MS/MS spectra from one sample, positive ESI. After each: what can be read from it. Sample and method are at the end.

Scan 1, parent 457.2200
strong (>30%): 177.0524 [C8H10NaO3+] 219.0631 [C10H12NaO4+] 220.0708 [C10H13NaO4+•] 457.2204 [C24H34NaO7+ (precursor)]
medium (5-30%): 205.0477 [C9H10NaO4+] 221.0760
weak (<5%): 261.1459
Result: Tentatively Verrucosidinol, COc1c(C)c(C(C)(O)C(O)C(C)=CC(C)=CC2(C)OC(C)C3(C)OC23)oc(=O)c1C or a related isomer (C24H34O7, [M+Na]+). Confidence 0.55. Eluted at 6.2 min.
Possible structures for C24H34O7 [M+Na]+ (probability): Penicyrone B, COc1c(C)c(C(C)(O)C=C(C)C(O)C(C)=CC2(C)OC(C)C3(C)OC23)oc(=O)c1C 0.23; Verrucosidinol, COc1c(C)c(C(C)(O)C(O)C(C)=CC(C)=CC2(C)OC(C)C3(C)OC23)oc(=O)c1C 0.12; Methyl norpenicyrone, COc1cc(=O)oc(C(C)(O)C=C(C)C(OC)C(C)=CC2(C)OC(C)C3(C)OC23)c1C 0.05; none of these 0.60

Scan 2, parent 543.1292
strong (>30%): 153.0185 [C7H5O4+] 199.0755 [C13H11O2+]
medium (5-30%): 89.0598 [C4H9O2+] 200.0791
weak (<5%): 133.0863
Result: Tentatively Chamaejasmin, O=C1c2c(O)cc(O)cc2OC(c2ccc(O)cc2)C1C1C(=O)c2c(O)cc(O)cc2OC1c1ccc(O)cc1 or a related isomer (C30H22O10, [M+H]+). Confidence 0.64. Eluted at 6.4 min.
Possible structures for C30H22O10 [M+H]+ (probability): Chamaejasmin, O=C1c2c(O)cc(O)cc2OC(c2ccc(O)cc2)C1C1C(=O)c2c(O)cc(O)cc2OC1c1ccc(O)cc1 0.48; O=C(c1c(O)cc(O)cc1O)C(c1coc2cc(O)cc(O)c2c1=O)C(c1ccc(O)cc1)c1ccc(O)cc1 0.20; none of these 0.32

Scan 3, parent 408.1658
strong (>30%): 272.0675 [C15H12O5+•] 287.0910 [C16H15O5+] 299.0545 331.0811 [C17H15O7+ (loss of C3H11NO)]
medium (5-30%): 271.0597 300.0583
weak (<5%): 140.0687 332.0846
Result: Likely formula C20H22O8 ([M+NH4]+, ion C20H26NO8+). Likely class: Benzene and substituted derivatives. Confidence 0.98. Eluted at 6.6 min.
Possible structures for C20H22O8 [M+NH4]+ (probability): CCCOC(=O)c1c(O)cc(C)cc1Oc1c(OC)cc(O)cc1C(=O)OC (in silico) 0.20; none of these 0.80

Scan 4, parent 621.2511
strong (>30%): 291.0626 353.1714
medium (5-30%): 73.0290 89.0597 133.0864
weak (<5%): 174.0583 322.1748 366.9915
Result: Small ions: 133.0864 C6H13O3+, 89.0597 C4H9O2+, 73.0290 C3H5O2+. Commonly read as 89.0597 (polyethylene glycol unit), though other structures fit. Formula: undetermined. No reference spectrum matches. Eluted at 6.6 min.

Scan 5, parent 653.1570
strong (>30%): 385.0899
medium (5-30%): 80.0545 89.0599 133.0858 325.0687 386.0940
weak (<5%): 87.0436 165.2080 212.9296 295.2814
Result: Small ions: 89.0599 C4H9O2+. Commonly read as 89.0599 (polyethylene glycol unit), though other structures fit. Tentative formulas, best first: C26H29N4O16+ (score 0.15, explains 72%); C38H25N2O9+ (score 0.10, explains 72%). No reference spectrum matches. Eluted at 6.7 min.

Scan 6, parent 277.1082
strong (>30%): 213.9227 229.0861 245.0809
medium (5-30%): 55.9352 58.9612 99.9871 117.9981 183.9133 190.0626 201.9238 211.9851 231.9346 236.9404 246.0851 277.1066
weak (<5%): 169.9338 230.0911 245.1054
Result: Ion formula probably C15H17O5+. This scan alone may not settle the call. Eluted at 6.7 min.

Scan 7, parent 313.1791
strong (>30%): 137.0598 [C8H9O2+] 269.0809
medium (5-30%): 91.0544 [C7H7+] 105.0700 [C8H9+] 117.0701 [C9H9+] 129.0700 [C10H9+] 131.0492 [C9H7O+] 163.0754 [C10H11O2+] 171.1170 [C13H15+] 177.0911 [C11H13O2+]
weak (<5%): 191.1059 217.1233
Result: Tentatively 1-(4-hydroxy-3-methoxyphenyl)-7-phenylheptane-3,5-diol, COc1cc(CCC(O)CC(O)CCc2ccccc2)ccc1O (C20H26O4, [M+H-H2O]+). Confidence 0.68. Eluted at 6.7 min.
Possible structures (probability): 1-(4-hydroxy-3-methoxyphenyl)-7-phenylheptane-3,5-diol, COc1cc(CCC(O)CC(O)CCc2ccccc2)ccc1O as [M+H-H2O]+ 0.68; Yakuchinone-A, COc1cc(CCC(=O)CCCCc2ccccc2)ccc1O as [M+H]+ 0.10; 7-(4-hydroxy-3-methoxyphenyl)-1-phenylheptan-3-one, COc1cc(CCCCC(=O)CCc2ccccc2)ccc1O as [M+H]+ 0.04; none of these 0.18

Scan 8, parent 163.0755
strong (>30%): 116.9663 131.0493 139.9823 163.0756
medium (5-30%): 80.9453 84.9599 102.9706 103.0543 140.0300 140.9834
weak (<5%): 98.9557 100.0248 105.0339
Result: Ion formula C10H11O2+; adduct and structure open. This scan alone may not settle the call. Much of the strong signal is not assigned to this ion. Eluted at 6.7 min.

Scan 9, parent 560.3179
strong (>30%): 144.1020 [C7H14NO2+] 172.0971 [C8H14NO3+] 172.1333 [C9H18NO2+] 343.2235 [C17H31N2O5+]
medium (5-30%): 72.0811 [C4H10N+] 89.0598 [C4H9O2+] 272.1483 [C13H22NO5+] 344.2279 371.2208 [C23H31O4+]
Result: Tentatively CC(OC(=O)C(NC(=O)C(OC(=O)C(NC(=O)C(C)OC(=O)C(N)C(C)C)C(C)C)C(C)C)C(C)C)C(=O)O or a related isomer (C26H45N3O10, [M+H]+). Likely class: Peptidomimetics. Confidence 0.51. Eluted at 6.7 min.
Possible structures for C26H45N3O10 [M+H]+ (probability): CC(O)C(=O)NC(C(=O)OC(C(=O)NC(C(=O)OC(C)C(=O)NC(C(=O)O)C(C)C)C(C)C)C(C)C)C(C)C 0.18; CC(OC(=O)C(NC(=O)C(OC(=O)C(NC(=O)C(C)OC(=O)C(N)C(C)C)C(C)C)C(C)C)C(C)C)C(=O)O 0.05; none of these 0.77

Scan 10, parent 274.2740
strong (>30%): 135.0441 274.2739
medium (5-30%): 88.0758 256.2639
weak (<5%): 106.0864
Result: Ion formula C16H36NO2+; adduct and structure open. Eluted at 6.8 min.

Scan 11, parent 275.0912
strong (>30%): 135.0441 [C8H7O2+]
medium (5-30%): 99.9870 275.0913 [C15H15O5+ (precursor)]
weak (<5%): 88.0759 117.9974 136.0474 211.9839
Result: Ion formula probably C15H15O5+. The call may need more than this one scan. Confidence 0.68. Eluted at 6.8 min.
Possible structures for C15H14O5 [M+H]+ (probability): phloretin, O=C(CCc1ccc(O)cc1)c1c(O)cc(O)cc1O 0.27; none of these 0.73

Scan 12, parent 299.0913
strong (>30%): 284.0677 [C16H12O5+•] 299.0911 [C17H15O5+ (precursor)]
medium (5-30%): 285.0705
weak (<5%): 72.0811 153.0185
Result: Likely formula C17H14O5 ([M+H]+, ion C17H15O5+). This scan alone may not settle the call. Confidence 0.73. Eluted at 6.8 min.
Possible structures for C17H14O5 [M+H]+ (probability): Apigenin dimethyl ether, COc1ccc(-c2cc(=O)c3c(O)cc(OC)cc3o2)cc1 0.22; Alfalone, COc1ccc(-c2coc3cc(OC)c(O)cc3c2=O)cc1 0.04; Afrormosin, COc1ccc(-c2coc3cc(O)c(OC)cc3c2=O)cc1 0.04; COc1ccc(-c2coc3cc(OC)cc(O)c3c2=O)cc1 0.04; none of these 0.66

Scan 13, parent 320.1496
strong (>30%): 135.0442 [C8H7O2+] 275.0909 [C15H15O5+ (loss of C2H7N)]
medium (5-30%): 306.0501
weak (<5%): 107.0855 109.1013 276.0964
Result: Likely formula C17H18O5 ([M+NH4]+, ion C17H22NO5+). Confidence 0.80. Eluted at 6.8 min.

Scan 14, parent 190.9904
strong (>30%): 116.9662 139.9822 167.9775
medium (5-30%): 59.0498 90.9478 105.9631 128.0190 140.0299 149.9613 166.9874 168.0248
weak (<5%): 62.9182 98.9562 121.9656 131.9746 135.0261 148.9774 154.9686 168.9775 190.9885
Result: Reads as inorganic or metal-containing ion. Confidence 0.80. Eluted at 6.9 min.

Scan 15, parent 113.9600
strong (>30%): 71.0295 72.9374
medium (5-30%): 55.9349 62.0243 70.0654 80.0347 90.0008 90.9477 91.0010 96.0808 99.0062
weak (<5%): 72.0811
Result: Formula: undetermined. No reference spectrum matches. Eluted at 7.0 min.

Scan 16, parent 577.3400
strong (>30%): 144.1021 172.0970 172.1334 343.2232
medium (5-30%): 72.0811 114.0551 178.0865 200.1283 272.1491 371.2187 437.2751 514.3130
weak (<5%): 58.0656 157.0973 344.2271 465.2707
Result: Small ions: 144.1021 C7H14NO2+, 114.0551 C5H8NO2+, 72.0811 C4H10N+. Formula: undetermined. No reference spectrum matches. Eluted at 7.0 min.

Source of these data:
MS platform: Q-Exactive plus
Preparation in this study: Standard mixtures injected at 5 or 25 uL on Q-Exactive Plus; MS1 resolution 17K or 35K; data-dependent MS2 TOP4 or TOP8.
Method: MS1 resolution 17K, TOP4
Dose: concentration level 2
Run type: standard
Material: NIH standard mixture
Title: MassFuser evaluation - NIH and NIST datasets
